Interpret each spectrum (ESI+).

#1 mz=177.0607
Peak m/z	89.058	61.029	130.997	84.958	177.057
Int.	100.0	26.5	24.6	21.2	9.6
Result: Tentative formulas, best first: C4H9N4O4+ (74% of fragment height). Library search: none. Eluted at 13 s.

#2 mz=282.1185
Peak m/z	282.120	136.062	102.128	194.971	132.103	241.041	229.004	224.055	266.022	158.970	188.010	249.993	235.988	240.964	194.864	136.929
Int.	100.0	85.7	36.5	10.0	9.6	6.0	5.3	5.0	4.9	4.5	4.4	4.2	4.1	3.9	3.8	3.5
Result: C11H16N5O4+; most likely C11H15N5O4 as [M+H]+. No structure assigned. (p = 0.87). Eluted at 54 s.
Peak formulas, by exact mass: 136.062: C5H6N5+; 282.120: C11H16N5O4+ (precursor)

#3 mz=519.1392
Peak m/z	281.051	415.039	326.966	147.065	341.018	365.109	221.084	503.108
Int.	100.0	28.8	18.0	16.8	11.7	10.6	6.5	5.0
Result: Likely siloxane background ion. (p = 0.95). Eluted at 33 s.

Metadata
Instrument: TripleTOF 5600
Method: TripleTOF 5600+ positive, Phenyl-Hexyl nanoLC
Run type: pooled QC
Study: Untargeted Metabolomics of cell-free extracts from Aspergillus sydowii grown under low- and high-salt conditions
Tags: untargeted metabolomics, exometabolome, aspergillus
